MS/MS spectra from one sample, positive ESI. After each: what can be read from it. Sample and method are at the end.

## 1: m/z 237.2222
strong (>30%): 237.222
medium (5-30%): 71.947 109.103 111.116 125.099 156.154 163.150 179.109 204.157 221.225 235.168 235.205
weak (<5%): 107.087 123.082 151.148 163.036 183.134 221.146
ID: Tentative composition C16H29O+. This scan alone may not settle the call. tR 9.5 min.

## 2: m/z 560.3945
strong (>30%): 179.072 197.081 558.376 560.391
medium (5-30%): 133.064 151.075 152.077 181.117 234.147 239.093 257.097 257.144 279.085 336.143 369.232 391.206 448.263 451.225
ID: Tentative composition C31H55NNaO6+. Estimated probability 0.59. tR 10.2 min.
Peak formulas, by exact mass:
560.391 C31H55NNaO6+ precursor
336.143 C15H23NNaO6+
239.093 C12H15O5+
234.147 C12H21NNaO2+
197.081 C10H13O4+
179.072 C10H11O3+
151.075 C9H11O2+

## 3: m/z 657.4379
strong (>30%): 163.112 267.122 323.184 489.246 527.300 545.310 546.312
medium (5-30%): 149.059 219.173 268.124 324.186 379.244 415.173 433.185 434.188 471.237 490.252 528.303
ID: Tentatively CC(C)(C)c1cc(CCC(=O)OCC(CO)(CO)COC(=O)CCc2cc(C(C)(C)C)c(O)c(C(C)(C)C)c2)cc(C(C)(C)C)c1O (C39H60O8, [M+H]+). Estimated probability 0.58. tR 9.2 min.
Peak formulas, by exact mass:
545.310 C31H45O8+
527.300 C31H43O7+
489.246 C27H37O8+
471.237 C27H35O7+
433.185 C23H29O8+
415.173 C23H27O7+
323.184 C18H27O5+
267.122 C14H19O5+
163.112 C11H15O+
149.059 C9H9O2+
Structure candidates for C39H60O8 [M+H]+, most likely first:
CC(C)(C)c1cc(CCC(=O)OCC(CO)(CO)COC(=O)CCc2cc(C(C)(C)C)c(O)c(C(C)(C)C)c2)cc(C(C)(C)C)c1O 58%
CC(C)(C)c1cc(CCC(=O)OCC(C)(COC(=O)CCc2cc(C(C)(C)C)c(O)c(C(C)(C)C)c2)C(O)O)cc(C(C)(C)C)c1O 4%
other 38%

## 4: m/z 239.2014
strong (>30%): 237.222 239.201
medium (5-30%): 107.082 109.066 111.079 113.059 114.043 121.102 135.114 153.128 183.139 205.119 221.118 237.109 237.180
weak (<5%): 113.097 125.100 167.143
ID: Composition C15H27O2+; not identified further. This scan alone may not settle the call. tR 8.6 min.

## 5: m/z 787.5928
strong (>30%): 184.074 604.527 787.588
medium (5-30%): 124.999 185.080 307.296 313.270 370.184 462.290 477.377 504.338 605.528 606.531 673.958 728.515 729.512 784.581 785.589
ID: Tentative composition C43H84N2O8P+. tR 9.4 min.
Peak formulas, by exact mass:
787.588 C43H84N2O8P+ precursor
184.074 C5H15NO4P+

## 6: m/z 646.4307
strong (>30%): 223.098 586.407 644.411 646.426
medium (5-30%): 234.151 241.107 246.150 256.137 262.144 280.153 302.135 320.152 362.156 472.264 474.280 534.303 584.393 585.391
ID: Tentative composition C35H61NNaO8+. This scan alone may not settle the call. Estimated probability 0.73. tR 10.2 min.
Peak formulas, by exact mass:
646.426 C35H61NNaO8+ precursor
586.407 C33H57NNaO6+ loss of C2H4O2
534.303 C27H45NNaO8+
472.264 C25H39NNaO6+
362.156 C17H25NNaO6+
320.152 C17H22NO5+
302.135 C15H21NNaO4+
246.150 C15H20NO2+
234.151 C14H20NO2+
223.098 C12H15O4+

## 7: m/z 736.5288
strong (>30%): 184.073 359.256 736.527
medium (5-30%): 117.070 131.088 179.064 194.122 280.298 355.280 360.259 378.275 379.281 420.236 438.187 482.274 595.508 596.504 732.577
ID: Tentative composition C42H75NO7P+. Likely class: Glycerophospholipids. Estimated probability 0.90. tR 8.6 min.
Peak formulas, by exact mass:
736.527 C42H75NO7P+ precursor
378.275 C19H41NO4P+
359.256 C23H35O3+
280.298 C19H38N+
184.073 C5H15NO4P+
117.070 C9H9+

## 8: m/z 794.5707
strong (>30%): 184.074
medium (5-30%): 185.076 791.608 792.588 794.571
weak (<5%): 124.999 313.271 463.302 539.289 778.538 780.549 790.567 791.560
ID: Tentative composition C45H81NO8P+. tR 10.1 min.
Peak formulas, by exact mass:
794.571 C45H81NO8P+ precursor
184.074 C5H15NO4P+
124.999 C2H6O4P+

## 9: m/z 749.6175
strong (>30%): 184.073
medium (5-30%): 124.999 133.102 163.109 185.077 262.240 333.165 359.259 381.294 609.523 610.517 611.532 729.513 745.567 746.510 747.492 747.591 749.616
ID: Likely the lipid PC O-33:1 (C41H82NO7P, [M+NH4]+). Estimated probability 0.74. tR 9.9 min.
Peak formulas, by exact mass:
749.616 C41H86N2O7P+ precursor
610.517 C33H73NO6P+
609.523 C34H74O6P+
262.240 C14H32NO3+
184.073 C5H15NO4P+
163.109 C6H15N2O3+
133.102 C10H13+

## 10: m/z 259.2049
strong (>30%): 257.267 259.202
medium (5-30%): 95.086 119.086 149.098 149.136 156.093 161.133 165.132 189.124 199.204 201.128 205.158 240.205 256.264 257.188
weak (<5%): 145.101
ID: Fragments with one fitting formula: 161.133 C12H17+, 119.086 C9H11+, 95.086 C7H11+. No formula scored well. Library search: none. tR 9.0 min.

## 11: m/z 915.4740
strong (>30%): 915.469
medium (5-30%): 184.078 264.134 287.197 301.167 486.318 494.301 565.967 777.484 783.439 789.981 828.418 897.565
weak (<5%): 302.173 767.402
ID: Tentative composition C47H72NaO16+. Another ion of the same compound would help confirm this. Estimated probability 0.77. tR 8.9 min.
Peak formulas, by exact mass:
915.469 C47H72NaO16+ precursor
767.402 C41H60NaO12+
301.167 C15H25O6+
287.197 C17H28NaO2+

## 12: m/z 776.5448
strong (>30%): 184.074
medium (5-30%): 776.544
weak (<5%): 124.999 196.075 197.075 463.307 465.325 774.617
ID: Likely formula C41H78NO10P ([M+H]+, ion C41H79NO10P+). Likely class: Glycerophospholipids. Estimated probability 0.75. tR 9.5 min.
Peak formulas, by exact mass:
776.544 C41H79NO10P+ precursor
184.074 C5H15NO4P+

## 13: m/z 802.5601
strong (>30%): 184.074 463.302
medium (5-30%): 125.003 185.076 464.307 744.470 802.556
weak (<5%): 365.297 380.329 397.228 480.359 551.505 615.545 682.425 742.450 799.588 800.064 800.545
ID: Tentative composition C43H81NO10P+. Likely class: Glycerophospholipids. Estimated probability 0.81. tR 9.6 min.
Peak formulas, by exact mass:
802.556 C43H81NO10P+ precursor
551.505 C35H67O4+
184.074 C5H15NO4P+

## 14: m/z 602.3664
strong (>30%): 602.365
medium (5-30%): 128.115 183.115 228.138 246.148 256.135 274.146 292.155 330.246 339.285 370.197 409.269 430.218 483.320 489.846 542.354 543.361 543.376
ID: Formula candidates: C27H57NO11P+ 0.15. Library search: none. tR 9.5 min.

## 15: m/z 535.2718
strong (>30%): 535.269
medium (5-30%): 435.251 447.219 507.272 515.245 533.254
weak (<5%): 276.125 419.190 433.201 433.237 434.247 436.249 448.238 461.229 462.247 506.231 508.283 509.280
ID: No formula scored well. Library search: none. tR 9.7 min.

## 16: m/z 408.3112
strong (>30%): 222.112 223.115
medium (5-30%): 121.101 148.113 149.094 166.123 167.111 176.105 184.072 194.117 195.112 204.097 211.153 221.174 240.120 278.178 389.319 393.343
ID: Likely formula C24H41NO4 ([M+H]+, ion C24H42NO4+). Estimated probability 0.81. tR 9.6 min.
Peak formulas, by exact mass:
278.178 C16H24NO3+
222.112 C12H16NO3+
221.174 C11H25O4+
194.117 C11H16NO2+
166.123 C10H16NO+
148.113 C10H14N+
121.101 C9H13+

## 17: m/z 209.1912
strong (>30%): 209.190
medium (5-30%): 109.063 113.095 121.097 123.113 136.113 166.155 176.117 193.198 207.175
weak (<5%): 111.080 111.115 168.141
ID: Tentative composition C14H25O+. This scan alone may not settle the call. tR 9.0 min.

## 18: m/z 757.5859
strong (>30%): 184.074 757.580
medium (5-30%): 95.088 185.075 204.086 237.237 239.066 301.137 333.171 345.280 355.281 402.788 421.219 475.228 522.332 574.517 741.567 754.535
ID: A weak lead: PC O-34:4, C42H78NO7P, [M+NH4]+. Estimated probability 0.55. tR 8.9 min.
Peak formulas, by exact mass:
757.580 C42H82N2O7P+ precursor
345.280 C23H37O2+
184.074 C5H15NO4P+

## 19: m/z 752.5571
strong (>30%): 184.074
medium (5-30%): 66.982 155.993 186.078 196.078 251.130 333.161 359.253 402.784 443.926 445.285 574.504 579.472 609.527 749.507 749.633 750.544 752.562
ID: Tentative composition C43H79NO7P+. Likely class: Glycerophospholipids. Estimated probability 0.74. tR 9.5 min.
Peak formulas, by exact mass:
752.562 C43H79NO7P+ precursor
579.472 C32H68O6P+
333.161 C19H26O3P+
251.130 C14H19O4+
184.074 C5H15NO4P+

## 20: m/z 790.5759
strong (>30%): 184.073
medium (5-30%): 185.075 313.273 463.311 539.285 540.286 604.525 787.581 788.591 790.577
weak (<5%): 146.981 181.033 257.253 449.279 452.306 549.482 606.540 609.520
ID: Likely the lipid PC O-38:7 (C46H80NO7P, [M+H]+). Estimated probability 0.74. tR 9.6 min.
Peak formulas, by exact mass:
790.577 C46H81NO7P+ precursor
313.273 C19H37O3+
184.073 C5H15NO4P+

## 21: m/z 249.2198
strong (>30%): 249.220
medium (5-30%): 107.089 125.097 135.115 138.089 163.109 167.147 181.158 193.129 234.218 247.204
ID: Composition C15H30NaO+; not identified further. Another ion of the same compound would help confirm this. tR 9.7 min.

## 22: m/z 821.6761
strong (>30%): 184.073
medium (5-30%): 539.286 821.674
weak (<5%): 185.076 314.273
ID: Tentative composition C45H94N2O8P+. Estimated probability 0.62. tR 9.7 min.
Peak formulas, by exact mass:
821.674 C45H94N2O8P+ precursor
184.073 C5H15NO4P+

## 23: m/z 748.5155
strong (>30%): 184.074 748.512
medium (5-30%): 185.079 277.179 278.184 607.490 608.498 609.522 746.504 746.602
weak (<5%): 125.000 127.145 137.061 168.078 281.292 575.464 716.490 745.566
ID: Tentative composition C39H75NO10P+. Estimated probability 0.62. tR 10.1 min.
Peak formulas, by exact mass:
748.512 C39H75NO10P+ precursor
608.498 C33H71NO6P+
277.179 C17H25O3+
184.074 C5H15NO4P+
137.061 C8H9O2+
125.000 C2H6O4P+

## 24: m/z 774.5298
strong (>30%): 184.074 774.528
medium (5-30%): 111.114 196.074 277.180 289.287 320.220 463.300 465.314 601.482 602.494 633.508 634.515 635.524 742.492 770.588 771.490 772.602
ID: Tentative composition C41H77NO10P+. Estimated probability 0.74. tR 10.2 min.
Peak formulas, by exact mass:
774.528 C41H77NO10P+ precursor
635.524 C39H71O6+
634.515 C35H73NO6P+
633.508 C39H69O6+
602.494 C34H69NO5P+
601.482 C38H65O5+
465.314 C27H46O4P+
277.180 C17H25O3+
196.074 C6H15NO4P+
184.074 C5H15NO4P+

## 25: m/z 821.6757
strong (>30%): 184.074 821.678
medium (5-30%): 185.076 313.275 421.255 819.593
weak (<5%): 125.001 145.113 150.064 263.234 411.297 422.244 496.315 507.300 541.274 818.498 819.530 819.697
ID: Tentative composition C45H94N2O8P+. Estimated probability 0.62. tR 9.2 min.
Peak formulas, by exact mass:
821.678 C45H94N2O8P+ precursor
313.275 C19H37O3+
263.234 C13H31N2O3+
184.074 C5H15NO4P+
125.001 C2H6O4P+

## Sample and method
Organism or sample type: Tunicata
Mass spectrometer: Bruker Maxis qTOF
Study design: Extracts of South African tunicates were profiled by LC-MS/MS for molecular networking. The runs are individual collected specimens with no designed comparison.
Preparation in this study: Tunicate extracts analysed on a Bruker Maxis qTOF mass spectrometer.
Method: Bruker Maxis qTOF
Material: tunicate extract
Setting: South Africa marine collection
Title: South African Tunicate Collection
